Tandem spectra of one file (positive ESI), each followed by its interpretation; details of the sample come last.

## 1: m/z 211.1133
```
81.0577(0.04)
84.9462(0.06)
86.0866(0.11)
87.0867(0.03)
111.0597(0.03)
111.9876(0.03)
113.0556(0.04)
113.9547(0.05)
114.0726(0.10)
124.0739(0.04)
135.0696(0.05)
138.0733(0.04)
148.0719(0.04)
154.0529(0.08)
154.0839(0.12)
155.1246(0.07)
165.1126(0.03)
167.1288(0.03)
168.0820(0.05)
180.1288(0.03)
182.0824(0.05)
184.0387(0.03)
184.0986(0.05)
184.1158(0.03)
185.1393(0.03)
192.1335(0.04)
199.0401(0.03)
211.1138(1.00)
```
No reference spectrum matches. No confident formula. Eluted at 3.1 min.

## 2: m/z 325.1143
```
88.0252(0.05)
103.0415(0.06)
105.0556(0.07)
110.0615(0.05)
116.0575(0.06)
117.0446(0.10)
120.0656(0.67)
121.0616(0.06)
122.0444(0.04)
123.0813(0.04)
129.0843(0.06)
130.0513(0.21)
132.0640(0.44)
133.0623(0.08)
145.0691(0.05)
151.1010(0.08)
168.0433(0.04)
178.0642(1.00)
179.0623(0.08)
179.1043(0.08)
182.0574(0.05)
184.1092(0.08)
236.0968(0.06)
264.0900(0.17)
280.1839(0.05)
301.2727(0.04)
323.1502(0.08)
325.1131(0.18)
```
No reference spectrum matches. Ranked ion formulas (unconfirmed): C13H17N4O6+ (73% of fragment height). By mass alone: 132.0640 C5H10NO3+, 120.0656 C4H10NO3+. Eluted at 3.1 min.

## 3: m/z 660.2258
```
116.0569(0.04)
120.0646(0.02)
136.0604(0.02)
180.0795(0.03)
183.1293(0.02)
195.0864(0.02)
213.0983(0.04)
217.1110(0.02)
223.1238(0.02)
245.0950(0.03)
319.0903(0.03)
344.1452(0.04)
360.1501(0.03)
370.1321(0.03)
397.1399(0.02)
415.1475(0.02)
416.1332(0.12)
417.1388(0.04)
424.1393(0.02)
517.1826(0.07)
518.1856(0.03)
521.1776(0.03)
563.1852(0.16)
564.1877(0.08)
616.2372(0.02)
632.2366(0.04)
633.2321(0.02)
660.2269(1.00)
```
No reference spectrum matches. No confident formula. Losses from the precursor: CO2 to 616.2372. By mass alone: 120.0646 C4H10NO3+. Eluted at 3.1 min.

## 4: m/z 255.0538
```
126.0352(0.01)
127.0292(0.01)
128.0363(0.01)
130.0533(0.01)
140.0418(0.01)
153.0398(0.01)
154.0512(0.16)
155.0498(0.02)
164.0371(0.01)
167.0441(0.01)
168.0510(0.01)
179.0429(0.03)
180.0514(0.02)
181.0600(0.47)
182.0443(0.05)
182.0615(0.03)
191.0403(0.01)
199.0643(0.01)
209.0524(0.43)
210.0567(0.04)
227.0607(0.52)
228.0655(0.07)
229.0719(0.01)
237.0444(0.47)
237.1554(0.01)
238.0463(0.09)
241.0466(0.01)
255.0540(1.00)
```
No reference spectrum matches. Ranked ion formulas (unconfirmed): C9H11N4O3S+ (62% of fragment height). Eluted at 3.1 min.

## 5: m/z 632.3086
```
116.0598(0.03)
152.0934(0.04)
166.1083(0.02)
180.0857(0.71) <C6H14NO5+>
181.0877(0.09)
182.1009(0.25) <C6H16NO5+>
183.1061(0.03)
194.1001(0.28)
195.1037(0.05)
196.1520(0.12)
209.1086(0.04)
223.1260(0.02)
237.1757(0.16)
238.1798(0.02)
265.1675(0.74) <C18H21N2+>
266.1703(0.13)
293.1602(1.00)
294.1632(0.20)
321.1524(0.40)
322.1555(0.08)
418.1961(0.57) <C21H28N3O6+>
419.2000(0.13)
489.2619(0.14)
490.2664(0.03)
517.2563(0.91)
518.2589(0.25)
519.2626(0.04)
632.3091(0.19) <precursor>
```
Tentative composition C34H42N5O7+. Eluted at 3.1 min.

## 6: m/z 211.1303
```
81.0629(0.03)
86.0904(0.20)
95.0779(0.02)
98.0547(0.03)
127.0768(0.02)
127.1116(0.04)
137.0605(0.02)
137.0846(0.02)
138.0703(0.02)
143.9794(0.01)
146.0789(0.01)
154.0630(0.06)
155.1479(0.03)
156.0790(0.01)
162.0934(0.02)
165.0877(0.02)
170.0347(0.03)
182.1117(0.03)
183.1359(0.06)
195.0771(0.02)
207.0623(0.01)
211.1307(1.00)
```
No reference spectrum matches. No confident formula. Losses from the precursor: CO to 183.1359. By mass alone: 137.0605 C8H9O2+. Eluted at 3.2 min.

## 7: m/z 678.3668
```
86.0959(0.14) <C5H12N+>
116.0693(0.12)
124.0740(0.05)
138.0548(0.03)
166.1210(0.03)
194.1160(1.00) <C11H16NO2+>
195.1189(0.14)
210.0782(0.03)
215.1369(0.26)
216.1410(0.03)
229.1492(0.02)
239.1371(0.03)
277.1511(0.04) <C10H21N4O5+>
295.1619(0.22)
296.1694(0.02)
323.1577(0.50)
324.1606(0.10)
351.1522(0.13)
352.1581(0.03)
418.2317(0.02)
436.2414(0.09)
437.2447(0.03)
464.2360(0.76)
465.2382(0.20)
466.2414(0.03)
563.3043(0.35) <C28H43N4O8+>
564.3069(0.11)
565.3016(0.02)
```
Tentative composition C33H52N5O10+. Eluted at 3.3 min.

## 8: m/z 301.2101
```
81.0667(0.07)
84.0441(0.13) <C4H6NO+>
85.1027(0.06)
86.0941(0.14)
95.0841(0.15) <C7H11+>
97.9938(0.06)
100.0732(0.07)
101.0697(0.10) <C4H9N2O+>
129.0679(0.22)
130.0485(1.00) <C5H8NO3+>
131.0650(0.08)
142.0674(0.07)
147.0782(0.32)
148.0783(0.08)
153.1038(0.07)
155.1405(0.21)
156.0937(0.08)
156.1469(0.07)
172.1696(0.15) <C10H22NO+>
173.0659(0.07)
173.1777(0.07)
183.0220(0.07)
185.0628(0.08)
226.1197(0.08)
260.0550(0.09)
280.1064(0.08)
284.1944(0.08)
289.1549(0.07)
```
Likely Gln-C10:0, CCCCCCCCCC(=O)NC(CCC(N)=O)C(=O)O or a close isomer (C15H28N2O4, [M+H]+). Likely class: Carboxylic acids and derivatives. Eluted at 3.3 min.
Possible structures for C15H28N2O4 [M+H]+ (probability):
- Gln-C10:0, CCCCCCCCCC(=O)NC(CCC(N)=O)C(=O)O (31%)
- not listed (69%)

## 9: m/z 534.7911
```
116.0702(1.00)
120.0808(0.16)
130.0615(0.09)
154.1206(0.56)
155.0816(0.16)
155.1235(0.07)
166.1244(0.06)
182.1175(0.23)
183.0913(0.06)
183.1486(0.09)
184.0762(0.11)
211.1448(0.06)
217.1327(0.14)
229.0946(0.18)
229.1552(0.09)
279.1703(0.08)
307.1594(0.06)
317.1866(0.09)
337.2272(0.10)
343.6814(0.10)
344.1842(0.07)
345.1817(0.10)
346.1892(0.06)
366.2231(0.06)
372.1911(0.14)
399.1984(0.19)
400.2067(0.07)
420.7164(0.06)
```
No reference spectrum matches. No confident formula. By mass alone: 120.0808 C8H10N+, 116.0702 C5H10NO2+. Often a marker: 120.0808 (phenylalanine immonium); isomers are possible. Eluted at 3.3 min.

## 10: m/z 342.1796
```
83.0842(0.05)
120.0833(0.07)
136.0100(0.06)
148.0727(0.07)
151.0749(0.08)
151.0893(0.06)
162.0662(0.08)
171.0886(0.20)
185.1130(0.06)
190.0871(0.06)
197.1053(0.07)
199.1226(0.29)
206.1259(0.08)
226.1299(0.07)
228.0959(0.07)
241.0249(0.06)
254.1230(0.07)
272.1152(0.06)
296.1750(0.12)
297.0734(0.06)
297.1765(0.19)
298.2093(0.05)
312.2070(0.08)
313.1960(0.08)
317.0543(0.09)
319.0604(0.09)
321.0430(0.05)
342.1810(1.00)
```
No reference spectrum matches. No confident formula. Losses from the precursor: CH2O2 to 296.1750. By mass alone: 83.0842 C6H11+. Eluted at 3.7 min.

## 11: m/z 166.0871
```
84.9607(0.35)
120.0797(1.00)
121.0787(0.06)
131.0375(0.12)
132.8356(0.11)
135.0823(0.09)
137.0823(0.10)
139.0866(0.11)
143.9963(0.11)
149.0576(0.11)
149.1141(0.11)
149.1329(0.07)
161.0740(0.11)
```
C9H12NO2+; most likely C9H11NO2 as [M+H]+. No structure assigned. Eluted at 3.8 min.

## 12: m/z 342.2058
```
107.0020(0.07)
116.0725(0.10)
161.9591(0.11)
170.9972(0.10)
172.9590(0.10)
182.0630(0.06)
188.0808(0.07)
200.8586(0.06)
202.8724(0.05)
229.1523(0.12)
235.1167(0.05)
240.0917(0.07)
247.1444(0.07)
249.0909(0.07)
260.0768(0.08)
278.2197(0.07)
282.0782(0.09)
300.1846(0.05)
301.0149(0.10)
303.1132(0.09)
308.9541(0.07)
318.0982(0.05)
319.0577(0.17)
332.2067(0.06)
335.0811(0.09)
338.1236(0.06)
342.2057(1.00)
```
Tentative composition C19H29NNaO3+. Another ion of the same compound would help confirm this. Eluted at 4.5 min.

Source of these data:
Species named by the depositors: Homo sapiens
Instrument: maXis
Study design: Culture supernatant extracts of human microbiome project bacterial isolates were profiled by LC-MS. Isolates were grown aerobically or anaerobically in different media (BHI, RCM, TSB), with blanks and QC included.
Strain: Clostridium aldenense WAL-18727
Method: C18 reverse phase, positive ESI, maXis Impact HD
Medium: tryptic soy broth
Setting: anaerobic
Material: culture supernatant
Extract: SPE, 100% methanol elution
Study: HMP cultures full set
MassIVE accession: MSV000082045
